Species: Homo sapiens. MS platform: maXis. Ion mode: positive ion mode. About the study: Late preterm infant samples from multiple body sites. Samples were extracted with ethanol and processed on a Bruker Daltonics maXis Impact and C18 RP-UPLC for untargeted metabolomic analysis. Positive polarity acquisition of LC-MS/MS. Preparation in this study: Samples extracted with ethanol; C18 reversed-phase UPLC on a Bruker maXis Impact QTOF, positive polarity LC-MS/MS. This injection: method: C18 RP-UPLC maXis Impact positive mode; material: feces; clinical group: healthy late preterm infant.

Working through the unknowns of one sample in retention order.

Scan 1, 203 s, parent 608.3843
dominant [over 60%]: 133.086 [C6H13O3+] | major [25 to 60%]: 89.060 [C4H9O2+] 177.112 [C8H17O4+] 267.156 591.359 [C26H55O14+ loss of NH3] | minor [5 to 25%]: 134.089 221.137 [C10H21O5+] 365.137 592.359 [C25H54NO14+ loss of CH4] 608.388 [C26H58NO14+ (precursor)]
[M+NH4]+ of C26H54O14, probably HO-PEG13-OH, OCCOCCOCCOCCOCCOCCOCCOCCOCCOCCOCCOCCOCCO. Likely class: Organooxygen compounds.
Possible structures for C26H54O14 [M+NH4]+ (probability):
- HO-PEG13-OH, OCCOCCOCCOCCOCCOCCOCCOCCOCCOCCOCCOCCOCCO (0.72)
- not listed (0.28)

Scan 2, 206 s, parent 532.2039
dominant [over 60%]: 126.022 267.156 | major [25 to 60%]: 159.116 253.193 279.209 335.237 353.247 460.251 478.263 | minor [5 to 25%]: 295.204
Unknown.

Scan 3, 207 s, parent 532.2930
dominant [over 60%]: 126.021 [C2H8NO3S+] 253.195 [C19H25+] 279.209 [C21H27+] 478.260 [C26H40NO5S+ loss of 3 H2O] | major [25 to 60%]: 145.101 [C11H13+] 157.100 [C12H13+] 159.116 [C12H15+] 186.057 [C8H12NO2S+] 335.237 [C24H31O+ loss of C2H15NO7S] 413.321
Likely formula C26H45NO8S ([M+H]+, ion C26H46NO8S+). Likely class: Steroids and steroid derivatives. A better scan would help confirm this.
